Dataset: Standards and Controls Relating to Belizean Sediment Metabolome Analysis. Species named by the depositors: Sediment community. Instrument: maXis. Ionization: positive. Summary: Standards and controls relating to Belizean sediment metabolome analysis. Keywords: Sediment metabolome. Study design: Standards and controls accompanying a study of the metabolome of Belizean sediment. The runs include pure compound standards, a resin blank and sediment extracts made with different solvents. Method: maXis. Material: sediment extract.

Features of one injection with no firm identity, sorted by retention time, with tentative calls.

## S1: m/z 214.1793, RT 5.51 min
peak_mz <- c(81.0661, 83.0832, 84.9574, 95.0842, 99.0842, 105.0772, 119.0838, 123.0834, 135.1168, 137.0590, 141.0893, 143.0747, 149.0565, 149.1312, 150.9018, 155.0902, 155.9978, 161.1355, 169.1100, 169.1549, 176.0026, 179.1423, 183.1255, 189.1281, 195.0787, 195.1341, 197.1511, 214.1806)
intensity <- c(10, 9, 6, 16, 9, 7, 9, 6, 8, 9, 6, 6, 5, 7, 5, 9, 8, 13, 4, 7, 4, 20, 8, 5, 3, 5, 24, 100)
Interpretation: Losses from the precursor: NH3 to 197.1511, H2O + NH3 to 179.1423. By mass alone: 95.0842 C7H11+.

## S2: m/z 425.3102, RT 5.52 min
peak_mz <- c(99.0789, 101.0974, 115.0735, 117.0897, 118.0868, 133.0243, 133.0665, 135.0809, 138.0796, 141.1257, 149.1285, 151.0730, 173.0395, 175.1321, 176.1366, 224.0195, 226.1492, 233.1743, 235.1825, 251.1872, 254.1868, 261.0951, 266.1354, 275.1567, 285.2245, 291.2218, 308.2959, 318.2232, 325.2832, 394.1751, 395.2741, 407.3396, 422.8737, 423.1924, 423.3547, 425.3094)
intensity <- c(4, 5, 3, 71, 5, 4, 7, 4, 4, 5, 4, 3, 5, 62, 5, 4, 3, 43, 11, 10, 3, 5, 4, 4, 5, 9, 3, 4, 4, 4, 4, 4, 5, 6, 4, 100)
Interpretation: [M+H]+ of C21H44O8, probably PPG (7), CC(O)COC(C)COC(C)COC(C)COC(C)COC(C)COC(C)CO.
Candidates for C21H44O8 [M+H]+, with the chance of each: 0.85 PPG (7), CC(O)COC(C)COC(C)COC(C)COC(C)COC(C)COC(C)CO; 0.15 none of these

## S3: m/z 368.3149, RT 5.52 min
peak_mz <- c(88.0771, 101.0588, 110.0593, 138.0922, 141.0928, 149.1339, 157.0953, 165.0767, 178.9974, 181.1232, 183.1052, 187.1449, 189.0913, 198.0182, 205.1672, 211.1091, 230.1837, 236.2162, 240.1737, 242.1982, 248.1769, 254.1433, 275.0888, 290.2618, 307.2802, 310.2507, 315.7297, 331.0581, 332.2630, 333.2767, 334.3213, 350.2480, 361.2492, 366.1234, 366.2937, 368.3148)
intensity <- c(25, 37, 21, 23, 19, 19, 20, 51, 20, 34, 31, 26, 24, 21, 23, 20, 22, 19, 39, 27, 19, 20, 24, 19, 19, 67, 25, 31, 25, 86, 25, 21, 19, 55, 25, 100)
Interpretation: Losses from the precursor: H2O + NH3 to 333.2767. Ion formula probably C22H42NO3+.

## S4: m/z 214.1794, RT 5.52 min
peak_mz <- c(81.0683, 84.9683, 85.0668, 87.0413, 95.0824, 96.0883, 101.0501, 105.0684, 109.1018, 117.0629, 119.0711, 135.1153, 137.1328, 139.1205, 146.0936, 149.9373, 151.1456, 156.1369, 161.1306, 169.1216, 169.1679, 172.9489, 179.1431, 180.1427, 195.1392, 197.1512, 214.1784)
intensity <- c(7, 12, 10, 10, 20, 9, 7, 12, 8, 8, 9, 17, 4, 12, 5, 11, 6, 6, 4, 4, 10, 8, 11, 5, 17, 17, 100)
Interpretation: Losses from the precursor: NH3 to 197.1512, C2H7N to 169.1216. Ion formula probably C12H24NO2+.

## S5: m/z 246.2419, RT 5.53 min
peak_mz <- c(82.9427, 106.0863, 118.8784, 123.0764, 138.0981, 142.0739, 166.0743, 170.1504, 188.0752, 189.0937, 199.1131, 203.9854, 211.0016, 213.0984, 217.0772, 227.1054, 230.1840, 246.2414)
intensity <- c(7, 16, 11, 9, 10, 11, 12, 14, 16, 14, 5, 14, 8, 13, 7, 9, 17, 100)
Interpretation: Ion formula probably C14H32NO2+.

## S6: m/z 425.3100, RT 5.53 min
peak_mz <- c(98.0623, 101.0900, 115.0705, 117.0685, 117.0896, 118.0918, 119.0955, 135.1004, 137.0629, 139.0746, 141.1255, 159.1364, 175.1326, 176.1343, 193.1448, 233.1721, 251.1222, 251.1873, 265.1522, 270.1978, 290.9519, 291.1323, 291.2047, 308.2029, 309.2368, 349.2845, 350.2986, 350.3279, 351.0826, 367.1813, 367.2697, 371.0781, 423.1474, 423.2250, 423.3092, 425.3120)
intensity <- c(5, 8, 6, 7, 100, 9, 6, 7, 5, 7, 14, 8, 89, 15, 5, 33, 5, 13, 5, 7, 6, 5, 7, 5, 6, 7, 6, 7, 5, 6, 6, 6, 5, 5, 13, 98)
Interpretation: By mass alone: 139.0746 C8H11O2+, 135.1004 C6H15O3+, 117.0685 C9H9+.

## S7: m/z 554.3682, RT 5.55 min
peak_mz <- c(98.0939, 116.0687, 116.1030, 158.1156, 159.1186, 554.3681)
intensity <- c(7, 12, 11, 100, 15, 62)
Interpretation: Likely formula C30H51NO8 ([M+H]+, ion C30H52NO8+). This scan alone may not settle the call.
Candidates for C30H51NO8 [M+H]+, with the chance of each: 0.21 CCC1OC(=O)CC(O)C(C)C(OC2OC(C)CC(N(C)C)C2O)C(C)CC(C)C(=O)C=CC2(C)OC2C1C; 0.16 Izenamicin B2, CCC1OC(=O)CC(O)C(C)C(OC2OC(C)CC(N(C)C)C2O)C(C)CC(C)C(=O)C=CC(C)=CC1CO; 0.11 CCC1OC(=O)C(C)=CC(C)C(OC2OC(C)CC(N(C)C)C2O)C(C)(OC)CC(C)C(=O)C(C)=CC1(C)O; 0.08 CCC1OC(=O)C(C)C(O)C(C)C(OC2OC(C)CC(N(C)C)C2O)C(C)(OC)CC(C)=C2OC1(C)C=C2C; 0.44 none of these

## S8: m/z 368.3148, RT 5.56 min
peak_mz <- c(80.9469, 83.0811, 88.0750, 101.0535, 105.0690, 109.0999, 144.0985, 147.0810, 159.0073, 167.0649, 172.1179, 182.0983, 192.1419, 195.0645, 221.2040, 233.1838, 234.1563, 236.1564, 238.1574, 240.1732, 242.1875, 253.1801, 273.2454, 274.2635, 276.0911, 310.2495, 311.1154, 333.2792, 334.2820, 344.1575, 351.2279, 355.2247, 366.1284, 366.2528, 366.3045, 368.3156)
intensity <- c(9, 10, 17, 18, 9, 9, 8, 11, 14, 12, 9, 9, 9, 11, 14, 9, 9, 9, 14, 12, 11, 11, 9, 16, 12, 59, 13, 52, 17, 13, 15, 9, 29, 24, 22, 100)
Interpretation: By mass alone: 109.0999 C8H13+, 105.0690 C8H9+, 88.0750 C4H10NO+.

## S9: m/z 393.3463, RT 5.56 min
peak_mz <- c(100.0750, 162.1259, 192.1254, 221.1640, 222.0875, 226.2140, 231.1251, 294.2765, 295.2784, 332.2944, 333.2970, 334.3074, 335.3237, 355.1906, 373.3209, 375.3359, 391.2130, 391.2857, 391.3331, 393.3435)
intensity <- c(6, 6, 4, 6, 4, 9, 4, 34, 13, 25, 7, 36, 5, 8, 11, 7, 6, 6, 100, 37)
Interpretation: Ion formula probably C24H45N2O2+. This scan alone may not settle the call.

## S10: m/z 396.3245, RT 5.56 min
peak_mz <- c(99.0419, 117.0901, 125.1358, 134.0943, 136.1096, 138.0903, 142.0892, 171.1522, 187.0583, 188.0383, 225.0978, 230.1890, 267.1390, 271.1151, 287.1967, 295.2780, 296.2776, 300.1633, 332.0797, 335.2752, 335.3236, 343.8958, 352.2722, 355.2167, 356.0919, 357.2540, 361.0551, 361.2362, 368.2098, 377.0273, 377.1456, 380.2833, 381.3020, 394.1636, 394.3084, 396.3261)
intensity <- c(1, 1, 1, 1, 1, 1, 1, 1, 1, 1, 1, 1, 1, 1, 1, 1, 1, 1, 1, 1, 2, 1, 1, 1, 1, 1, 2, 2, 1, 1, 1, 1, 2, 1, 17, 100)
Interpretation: By mass alone: 138.0903 C8H12NO+, 117.0901 C6H13O2+.

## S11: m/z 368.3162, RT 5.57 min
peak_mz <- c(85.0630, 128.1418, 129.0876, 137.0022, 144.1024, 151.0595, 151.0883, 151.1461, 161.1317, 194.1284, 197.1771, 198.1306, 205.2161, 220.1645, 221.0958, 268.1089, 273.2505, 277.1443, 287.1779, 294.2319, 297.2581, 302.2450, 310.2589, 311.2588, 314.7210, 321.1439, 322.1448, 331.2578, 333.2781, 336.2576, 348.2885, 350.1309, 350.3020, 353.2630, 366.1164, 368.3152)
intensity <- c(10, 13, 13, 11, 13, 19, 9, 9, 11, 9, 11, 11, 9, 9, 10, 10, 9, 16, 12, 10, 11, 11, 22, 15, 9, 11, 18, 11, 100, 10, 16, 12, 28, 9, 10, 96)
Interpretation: Losses from the precursor: H2O + NH3 to 333.2781. Ion formula probably C22H42NO3+.

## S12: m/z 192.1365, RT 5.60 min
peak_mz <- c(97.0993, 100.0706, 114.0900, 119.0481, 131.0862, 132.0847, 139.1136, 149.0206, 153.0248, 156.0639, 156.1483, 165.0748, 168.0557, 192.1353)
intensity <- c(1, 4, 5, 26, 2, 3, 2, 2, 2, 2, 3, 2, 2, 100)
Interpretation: Losses from the precursor: C6H6 to 114.0900.

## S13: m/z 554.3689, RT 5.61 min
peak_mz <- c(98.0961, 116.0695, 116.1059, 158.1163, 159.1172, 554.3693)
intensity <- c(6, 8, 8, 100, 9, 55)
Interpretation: By mass alone: 158.1163 C8H16NO2+, 116.0695 C5H10NO2+, 98.0961 C6H12N+.

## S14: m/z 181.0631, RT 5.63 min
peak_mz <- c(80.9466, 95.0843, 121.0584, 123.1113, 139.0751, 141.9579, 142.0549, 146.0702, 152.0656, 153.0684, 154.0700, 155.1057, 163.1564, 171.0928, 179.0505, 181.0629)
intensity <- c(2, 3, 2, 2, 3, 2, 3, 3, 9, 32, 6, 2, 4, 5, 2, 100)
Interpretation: Losses from the precursor: CO to 153.0684.

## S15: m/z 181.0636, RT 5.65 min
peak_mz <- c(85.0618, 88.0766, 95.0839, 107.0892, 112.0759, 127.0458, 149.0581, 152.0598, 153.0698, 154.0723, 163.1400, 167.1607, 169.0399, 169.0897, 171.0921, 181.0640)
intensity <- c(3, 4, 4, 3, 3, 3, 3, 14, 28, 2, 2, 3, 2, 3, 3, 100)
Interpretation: Ion formula C13H9O+; adduct and structure open. This scan alone may not settle the call.
